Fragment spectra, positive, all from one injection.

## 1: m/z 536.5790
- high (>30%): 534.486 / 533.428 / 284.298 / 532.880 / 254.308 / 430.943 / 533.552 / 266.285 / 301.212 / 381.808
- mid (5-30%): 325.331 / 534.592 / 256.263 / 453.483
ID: Ion formula probably C36H74NO+. This scan alone may not settle the call. Eluted at 12.0 min.

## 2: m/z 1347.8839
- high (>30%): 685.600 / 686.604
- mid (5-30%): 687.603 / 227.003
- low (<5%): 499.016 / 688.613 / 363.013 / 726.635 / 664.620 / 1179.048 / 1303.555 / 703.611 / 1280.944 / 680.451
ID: Ion formula probably C84H126NaO8P2+. Another ion of the same compound would help confirm this. Much of the strong signal is not assigned to this ion. Eluted at 12.1 min.

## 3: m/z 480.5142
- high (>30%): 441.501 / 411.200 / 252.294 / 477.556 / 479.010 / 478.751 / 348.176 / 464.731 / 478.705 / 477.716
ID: Ion formula probably C32H66NO+. This scan alone may not settle the call. Eluted at 12.1 min.

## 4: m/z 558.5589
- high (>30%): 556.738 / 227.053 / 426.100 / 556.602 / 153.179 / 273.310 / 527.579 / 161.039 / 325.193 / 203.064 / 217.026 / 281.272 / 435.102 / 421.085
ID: Ion formula probably C36H73NNaO+. Another ion of the same compound would help confirm this. Eluted at 12.3 min.

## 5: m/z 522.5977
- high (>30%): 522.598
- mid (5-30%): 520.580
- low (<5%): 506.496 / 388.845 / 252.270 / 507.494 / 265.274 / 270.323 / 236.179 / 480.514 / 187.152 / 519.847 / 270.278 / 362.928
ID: Ion formula probably C36H76N+. Eluted at 12.3 min.

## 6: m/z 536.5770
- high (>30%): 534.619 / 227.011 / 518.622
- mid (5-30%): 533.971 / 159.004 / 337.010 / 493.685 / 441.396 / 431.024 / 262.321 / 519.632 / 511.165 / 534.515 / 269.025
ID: Ion formula probably C36H74NO+. This scan alone may not settle the call. Eluted at 12.4 min.

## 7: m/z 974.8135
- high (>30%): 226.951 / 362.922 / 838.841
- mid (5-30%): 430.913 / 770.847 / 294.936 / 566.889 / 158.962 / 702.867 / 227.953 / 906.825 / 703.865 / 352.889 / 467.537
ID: Ion formula probably C63H108NO6+. Much of the strong signal is not assigned to this ion. Eluted at 12.4 min.

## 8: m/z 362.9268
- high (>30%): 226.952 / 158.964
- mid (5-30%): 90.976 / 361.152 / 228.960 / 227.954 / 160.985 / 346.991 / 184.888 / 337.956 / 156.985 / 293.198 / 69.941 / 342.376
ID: Reads as inorganic or metal-containing ion. Eluted at 12.4 min.

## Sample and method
Organism or sample type: Cyanobacteria
Mass spectrometer: maXis
Preparation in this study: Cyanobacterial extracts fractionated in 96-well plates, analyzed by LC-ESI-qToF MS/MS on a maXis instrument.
Method: LC-ESI-qToF MS/MS, maXis
Study: Cyanobacteria
